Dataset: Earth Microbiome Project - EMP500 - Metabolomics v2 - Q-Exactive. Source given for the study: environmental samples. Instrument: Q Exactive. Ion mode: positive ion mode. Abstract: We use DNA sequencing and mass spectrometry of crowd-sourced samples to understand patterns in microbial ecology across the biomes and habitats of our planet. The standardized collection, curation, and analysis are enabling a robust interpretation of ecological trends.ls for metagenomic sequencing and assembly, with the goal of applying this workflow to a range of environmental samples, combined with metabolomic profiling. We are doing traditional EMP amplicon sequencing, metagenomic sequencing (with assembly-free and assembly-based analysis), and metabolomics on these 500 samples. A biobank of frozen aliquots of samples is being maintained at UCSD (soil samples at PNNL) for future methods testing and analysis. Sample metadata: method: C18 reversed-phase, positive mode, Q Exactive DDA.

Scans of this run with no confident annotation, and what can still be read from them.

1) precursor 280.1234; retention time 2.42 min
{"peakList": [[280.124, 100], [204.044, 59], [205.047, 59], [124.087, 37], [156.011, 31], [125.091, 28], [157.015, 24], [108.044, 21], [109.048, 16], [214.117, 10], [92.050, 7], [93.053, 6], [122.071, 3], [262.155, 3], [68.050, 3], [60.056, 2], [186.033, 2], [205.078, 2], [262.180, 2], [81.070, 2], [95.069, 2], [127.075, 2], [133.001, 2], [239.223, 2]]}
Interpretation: By mass alone: 124.087 C6H10N3+, 122.071 C6H8N3+, 68.050 C4H6N+. Formula: undetermined. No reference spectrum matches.

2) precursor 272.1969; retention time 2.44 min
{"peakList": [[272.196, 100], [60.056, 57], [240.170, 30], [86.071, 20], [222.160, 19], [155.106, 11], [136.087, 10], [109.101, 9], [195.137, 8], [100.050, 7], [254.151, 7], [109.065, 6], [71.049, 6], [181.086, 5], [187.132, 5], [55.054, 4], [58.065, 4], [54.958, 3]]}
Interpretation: Precursor loses CH4O to 240.170. Ranked ion formulas (unconfirmed): C13H26N3O3+ 0.80. The first would be C13H25N3O3 as [M+H]+. Under C13H26N3O3+: assigned ions: 240.170 C12H22N3O2+, 222.160 C12H20N3O+, 195.137 C12H19O2+, 155.106 C9H15O2+, 136.087 C7H10N3+, 109.101 C8H13+, 109.065 C7H9O+, 100.050 C3H6N3O+, 86.071 C3H8N3+, 71.049 C4H7O+, 58.065 C3H8N+, 55.054 C4H7+. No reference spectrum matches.

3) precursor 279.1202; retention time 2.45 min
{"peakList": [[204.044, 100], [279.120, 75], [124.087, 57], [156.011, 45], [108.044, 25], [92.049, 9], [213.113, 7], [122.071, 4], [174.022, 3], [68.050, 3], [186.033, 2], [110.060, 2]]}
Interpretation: Composition C13H20NaO5+; not identified further. This ion alone may not settle the call.

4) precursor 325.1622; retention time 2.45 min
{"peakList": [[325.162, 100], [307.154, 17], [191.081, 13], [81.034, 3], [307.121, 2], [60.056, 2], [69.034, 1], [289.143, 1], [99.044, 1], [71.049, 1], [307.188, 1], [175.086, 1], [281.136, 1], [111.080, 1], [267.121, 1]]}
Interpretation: Reads as metal adduct ion.

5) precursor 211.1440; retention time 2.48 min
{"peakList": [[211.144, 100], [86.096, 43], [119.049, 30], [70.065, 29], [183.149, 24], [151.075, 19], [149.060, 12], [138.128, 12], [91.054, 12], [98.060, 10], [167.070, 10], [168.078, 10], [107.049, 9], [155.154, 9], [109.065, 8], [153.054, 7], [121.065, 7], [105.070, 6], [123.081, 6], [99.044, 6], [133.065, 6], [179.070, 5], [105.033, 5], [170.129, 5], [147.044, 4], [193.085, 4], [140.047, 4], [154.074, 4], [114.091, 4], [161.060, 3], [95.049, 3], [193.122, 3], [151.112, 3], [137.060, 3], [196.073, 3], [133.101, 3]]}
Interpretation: Likely Cyclo(proline-leucine), CC(C)CC1NC(=O)C2CCCN2C1=O or a close isomer (C11H18N2O2, [M+H]+). Class: Carboxylic acids and derivatives.
Fragment ions: 211.144 = precursor; 183.149 = C10H19N2O+ loss of CO; 155.154 = C9H19N2+ loss of C2O2; 151.112 = C10H15O+ loss of CH4N2O; 151.075 = C9H11O2+ loss of C2H8N2; 138.128 = C9H16N+ loss of C2H3NO2; 137.060 = C8H9O2+ loss of C3H10N2; 133.101 = C10H13+ loss of CH6N2O2; 133.065 = C9H9O+ loss of C2H10N2O; 123.081 = C8H11O+ loss of C3H8N2O; 121.065 = C8H9O+ loss of C3H10N2O; 119.049 = C8H7O+ loss of C3H12N2O; 114.091 = C6H12NO+ loss of C5H7NO; 109.065 = C7H9O+; 107.049 = C7H7O+; 105.070 = C8H9+; 105.033 = C7H5O+; 99.044 = C5H7O2+; 98.060 = C5H8NO+; 95.049 = C6H7O+; 91.054 = C7H7+; 86.096 = C5H12N+; 70.065 = C4H8N+
Structure candidates for C11H18N2O2 [M+H]+, most likely first: 78% Cyclo(proline-leucine), CC(C)CC1NC(=O)C2CCCN2C1=O; 22% something else

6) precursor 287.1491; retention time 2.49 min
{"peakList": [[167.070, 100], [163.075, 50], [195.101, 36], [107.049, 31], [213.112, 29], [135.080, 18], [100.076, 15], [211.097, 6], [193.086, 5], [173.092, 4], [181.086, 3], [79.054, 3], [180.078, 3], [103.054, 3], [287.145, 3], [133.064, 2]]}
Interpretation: [M+H]+ of C14H22O6; best candidate, uncertain: COc1cc(CCCO)cc(OC)c1OC(CO)CO. Class: Benzene and substituted derivatives.
Fragment ions: 213.112 = C11H17O4+ loss of C3H6O2; 211.097 = C11H15O4+ loss of C3H8O2; 195.101 = C11H15O3+ loss of C3H8O3; 193.086 = C11H13O3+ loss of C3H10O3; 167.070 = C9H11O3+; 135.080 = C9H11O+; 107.049 = C7H7O+
Structure candidates for C14H22O6 [M+H]+, most likely first: 67% COc1cc(CCCO)cc(OC)c1OC(CO)CO; 33% something else

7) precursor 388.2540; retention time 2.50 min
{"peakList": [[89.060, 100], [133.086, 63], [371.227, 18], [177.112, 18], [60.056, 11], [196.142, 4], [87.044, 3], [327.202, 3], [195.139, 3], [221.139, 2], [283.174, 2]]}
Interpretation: [M+NH4]+ of C16H34O9, probably Octaethylene glycol, OCCOCCOCCOCCOCCOCCOCCOCCO. Class: Organooxygen compounds.
Fragment ions: 371.227 = C16H35O9+ loss of NH3; 177.112 = C8H17O4+ from *CCOCCOCCOCCO; 133.086 = C6H13O3+ from *CCOCCOCCO; 89.060 = C4H9O2+ from *CCOCCO
Structure candidates for C16H34O9 [M+NH4]+, most likely first: 90% Octaethylene glycol, OCCOCCOCCOCCOCCOCCOCCOCCO; 10% something else

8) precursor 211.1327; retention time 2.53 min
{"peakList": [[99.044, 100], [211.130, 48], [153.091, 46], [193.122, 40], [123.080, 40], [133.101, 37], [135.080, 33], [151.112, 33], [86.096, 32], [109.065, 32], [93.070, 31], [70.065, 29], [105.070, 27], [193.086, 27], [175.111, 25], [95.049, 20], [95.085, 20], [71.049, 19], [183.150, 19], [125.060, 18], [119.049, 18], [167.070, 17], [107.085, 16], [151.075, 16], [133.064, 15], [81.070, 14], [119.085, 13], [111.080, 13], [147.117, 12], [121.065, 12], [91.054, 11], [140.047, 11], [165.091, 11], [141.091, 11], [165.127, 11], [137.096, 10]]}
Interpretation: Precursor loses H2O to 193.122, 2 H2O to 175.111, C2H4O2 to 151.112, CH2O2 + H2O to 147.117. By mass alone: 167.070 C9H11O3+, 151.112 C10H15O+, 151.075 C9H11O2+, 147.117 C11H15+, 141.091 C8H13O2+, 137.096 C9H13O+, 135.080 C9H11O+, 133.101 C10H13+, 125.060 C7H9O2+, 123.080 C8H11O+, 121.065 C8H9O+, 119.085 C9H11+, 111.080 C7H11O+, 109.065 C7H9O+, 107.085 C8H11+, 105.070 C8H9+, 99.044 C5H7O2+, 95.085 C7H11+, 95.049 C6H7O+, 93.070 C7H9+, 91.054 C7H7+, 86.096 C5H12N+, 81.070 C6H9+, 71.049 C4H7O+. Possible markers: 86.096 (leucine or isoleucine immonium). Formula: undetermined. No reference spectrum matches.

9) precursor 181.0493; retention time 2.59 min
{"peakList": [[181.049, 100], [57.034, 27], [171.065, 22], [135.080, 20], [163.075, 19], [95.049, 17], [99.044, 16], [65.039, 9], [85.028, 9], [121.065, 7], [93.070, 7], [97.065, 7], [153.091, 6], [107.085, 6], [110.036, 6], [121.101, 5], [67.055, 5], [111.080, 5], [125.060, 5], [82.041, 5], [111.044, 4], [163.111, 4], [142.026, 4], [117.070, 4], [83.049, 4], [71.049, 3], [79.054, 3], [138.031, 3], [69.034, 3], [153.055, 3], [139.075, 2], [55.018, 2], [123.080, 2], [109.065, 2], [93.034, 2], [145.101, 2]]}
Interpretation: [M+H-H2O]+ of C9H10O5; best candidate, uncertain: Syringic acid, COc1cc(C(=O)O)cc(OC)c1O.
Fragment ions: 181.049 = precursor; 153.055 = C8H9O3+ loss of CO; 142.026 = C6H6O4+•; 138.031 = C7H6O3+•; 125.060 = C7H9O2+ loss of C2O2; 111.044 = C6H7O2+ loss of C3H2O2; 110.036 = C6H6O2+•; 109.065 = C7H9O+ loss of C2O3; 99.044 = C5H7O2+ loss of C4H2O2; 97.065 = C6H9O+ loss of C3O3; 95.049 = C6H7O+ loss of C3H2O3; 93.070 = C7H9+ loss of C2O4; 93.034 = C6H5O+ loss of C3H4O3; 85.028 = C4H5O2+ loss of C5H4O2; 83.049 = C5H7O+ loss of C4H2O3; 79.054 = C6H7+; 69.034 = C4H5O+; 67.055 = C5H7+; 65.039 = C5H5+; 57.034 = C3H5O+; 55.018 = C3H3O+
Structure candidates for C9H10O5 [M+H-H2O]+, most likely first: 51% Syringic acid, COc1cc(C(=O)O)cc(OC)c1O; 4% 3-Hydroxy-4,5-dimethoxybenzoic acid, COc1cc(C(=O)O)cc(O)c1OC; 45% something else

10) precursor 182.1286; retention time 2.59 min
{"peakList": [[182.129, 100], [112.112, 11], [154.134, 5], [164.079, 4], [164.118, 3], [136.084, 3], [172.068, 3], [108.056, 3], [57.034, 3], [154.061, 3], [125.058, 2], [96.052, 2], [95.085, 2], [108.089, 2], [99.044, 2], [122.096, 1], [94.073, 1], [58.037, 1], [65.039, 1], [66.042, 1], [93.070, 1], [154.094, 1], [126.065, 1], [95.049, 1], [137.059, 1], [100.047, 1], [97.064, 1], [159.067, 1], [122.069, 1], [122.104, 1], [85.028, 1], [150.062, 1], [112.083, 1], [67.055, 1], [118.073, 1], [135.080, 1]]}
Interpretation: Ion C9H16N3O+, likely [M+H]+ of C9H15N3O; structure open.
Fragment ions: 182.129 = precursor; 164.118 = C9H14N3+ loss of H2O; 154.134 = C8H16N3+ loss of CO; 125.058 = C5H7N3O+•; 122.096 = C8H12N+ loss of CH4N2O; 112.112 = C7H14N+ loss of C2H2N2O; 108.056 = C5H6N3+ loss of C4H10O; 97.064 = C6H9O+ loss of C3H7N3; 95.085 = C7H11+ loss of C2H5N3O; 95.049 = C6H7O+ loss of C3H9N3; 93.070 = C7H9+ loss of C2H7N3O; 67.055 = C5H7+; 65.039 = C5H5+; 57.034 = C3H5O+

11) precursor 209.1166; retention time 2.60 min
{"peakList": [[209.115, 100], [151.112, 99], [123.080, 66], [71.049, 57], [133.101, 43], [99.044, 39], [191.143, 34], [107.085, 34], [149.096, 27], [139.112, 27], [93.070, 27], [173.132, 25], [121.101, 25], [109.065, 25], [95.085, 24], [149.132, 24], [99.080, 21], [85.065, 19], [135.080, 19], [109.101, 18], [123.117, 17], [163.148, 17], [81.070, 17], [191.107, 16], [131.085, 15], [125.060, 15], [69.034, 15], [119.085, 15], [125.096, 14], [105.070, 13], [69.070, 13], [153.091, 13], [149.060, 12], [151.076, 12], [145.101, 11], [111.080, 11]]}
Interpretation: Precursor loses H2O to 191.107, C2H4O2 to 149.096, CH2O2 + H2O to 145.101, C3H2O3 to 123.117. Ranked ion formulas (unconfirmed): C12H17O3+ 0.88. Under C12H17O3+: assigned ions: 191.107 C12H15O2+, 153.091 C9H13O2+, 151.112 C10H15O+, 151.076 C9H11O2+, 149.096 C10H13O+, 149.060 C9H9O2+, 145.101 C11H13+, 139.112 C9H15O+, 135.080 C9H11O+, 133.101 C10H13+, 131.085 C10H11+, 125.096 C8H13O+, 125.060 C7H9O2+, 123.117 C9H15+, 123.080 C8H11O+, 121.101 C9H13+, 119.085 C9H11+, 111.080 C7H11O+, 109.101 C8H13+, 109.065 C7H9O+, 107.085 C8H11+, 105.070 C8H9+, 99.080 C6H11O+, 99.044 C5H7O2+, 95.085 C7H11+, 93.070 C7H9+, 85.065 C5H9O+, 81.070 C6H9+, 71.049 C4H7O+, 69.070 C5H9+, 69.034 C4H5O+. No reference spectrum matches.

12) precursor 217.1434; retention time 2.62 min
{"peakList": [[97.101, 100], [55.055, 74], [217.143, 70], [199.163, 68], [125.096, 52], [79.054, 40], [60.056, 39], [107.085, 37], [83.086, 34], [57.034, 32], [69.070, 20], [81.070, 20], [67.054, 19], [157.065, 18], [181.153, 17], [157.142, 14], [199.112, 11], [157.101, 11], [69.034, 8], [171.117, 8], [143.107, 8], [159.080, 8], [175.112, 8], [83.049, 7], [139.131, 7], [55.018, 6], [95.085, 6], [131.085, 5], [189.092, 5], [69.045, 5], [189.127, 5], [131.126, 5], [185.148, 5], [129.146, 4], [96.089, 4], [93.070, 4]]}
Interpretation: A weak lead: MG 8:0;O, C11H22O5, [M+H-H2O]+.
Fragment ions: 217.143 = precursor; 143.107 = C8H15O2+ loss of C3H6O2; 131.085 = C10H11+ loss of CH10O4; 125.096 = C8H13O+ loss of C3H8O3; 107.085 = C8H11+; 97.101 = C7H13+; 95.085 = C7H11+; 83.086 = C6H11+; 83.049 = C5H7O+; 81.070 = C6H9+; 79.054 = C6H7+; 69.070 = C5H9+; 69.034 = C4H5O+; 67.054 = C5H7+; 57.034 = C3H5O+; 55.055 = C4H7+; 55.018 = C3H3O+

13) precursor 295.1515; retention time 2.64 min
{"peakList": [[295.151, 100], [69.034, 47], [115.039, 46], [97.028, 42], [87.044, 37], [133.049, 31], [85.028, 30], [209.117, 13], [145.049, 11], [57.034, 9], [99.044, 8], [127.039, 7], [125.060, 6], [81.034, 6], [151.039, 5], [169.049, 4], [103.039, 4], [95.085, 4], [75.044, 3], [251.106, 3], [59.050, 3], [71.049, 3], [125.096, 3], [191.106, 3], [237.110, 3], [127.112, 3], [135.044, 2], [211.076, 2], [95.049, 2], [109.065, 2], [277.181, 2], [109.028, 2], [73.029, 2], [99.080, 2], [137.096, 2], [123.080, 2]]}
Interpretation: Ion formula probably C14H24NaO5+. This ion alone may not settle the call.
Fragment ions: 295.151 = precursor; 237.110 = C11H18NaO4+ loss of C3H6O; 209.117 = C12H17O3+ loss of C2H7NaO2; 191.106 = C12H15O2+; 169.049 = C8H9O4+; 151.039 = C8H7O3+; 145.049 = C6H9O4+; 137.096 = C9H13O+; 135.044 = C8H7O2+; 133.049 = C5H9O4+; 127.112 = C8H15O+; 127.039 = C6H7O3+; 125.096 = C8H13O+; 125.060 = C7H9O2+; 123.080 = C8H11O+; 115.039 = C5H7O3+; 109.065 = C7H9O+; 109.028 = C6H5O2+; 103.039 = C4H7O3+; 99.080 = C6H11O+; 99.044 = C5H7O2+; 97.028 = C5H5O2+; 95.085 = C7H11+; 95.049 = C6H7O+; 87.044 = C4H7O2+; 85.028 = C4H5O2+; 81.034 = C5H5O+; 75.044 = C3H7O2+; 73.029 = C3H5O2+; 71.049 = C4H7O+; 69.034 = C4H5O+; 59.050 = C3H7O+; 57.034 = C3H5O+

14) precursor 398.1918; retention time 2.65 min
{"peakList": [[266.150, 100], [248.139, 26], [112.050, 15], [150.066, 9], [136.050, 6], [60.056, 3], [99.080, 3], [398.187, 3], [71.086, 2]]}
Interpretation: Ion formula probably C18H28N3O7+. This ion alone may not settle the call.
Fragment ions: 266.150 = C13H20N3O3+; 248.139 = C13H18N3O2+; 150.066 = C7H8N3O+; 136.050 = C6H6N3O+; 112.050 = C4H6N3O+

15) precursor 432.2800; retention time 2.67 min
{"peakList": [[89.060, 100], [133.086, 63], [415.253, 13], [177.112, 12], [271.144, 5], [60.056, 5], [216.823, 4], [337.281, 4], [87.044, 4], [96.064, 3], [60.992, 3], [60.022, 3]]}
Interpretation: [M+NH4]+ of C18H38O10, probably Nonaethylene glycol, OCCOCCOCCOCCOCCOCCOCCOCCOCCO. Class: Organooxygen compounds.
Fragment ions: 415.253 = C18H39O10+ loss of NH3; 177.112 = C8H17O4+ from *CCOCCOCCOCCO; 133.086 = C6H13O3+ from *CCOCCOCCO; 89.060 = C4H9O2+ from *CCOCCO
Structure candidates for C18H38O10 [M+NH4]+, most likely first: 87% Nonaethylene glycol, OCCOCCOCCOCCOCCOCCOCCOCCOCCO; 13% something else

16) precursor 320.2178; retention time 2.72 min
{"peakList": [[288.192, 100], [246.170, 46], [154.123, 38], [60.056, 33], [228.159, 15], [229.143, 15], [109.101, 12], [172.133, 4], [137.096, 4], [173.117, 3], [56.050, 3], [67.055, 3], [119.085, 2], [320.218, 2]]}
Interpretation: Ion formula probably C14H30N3O5+.
Fragment ions: 320.218 = precursor; 288.192 = C13H26N3O4+ loss of CH4O; 246.170 = C12H24NO4+ loss of C2H6N2O; 229.143 = C12H21O4+ loss of C2H9N3O; 228.159 = C12H22NO3+ loss of C2H8N2O2; 172.133 = C9H18NO2+; 154.123 = C9H16NO+; 109.101 = C8H13+
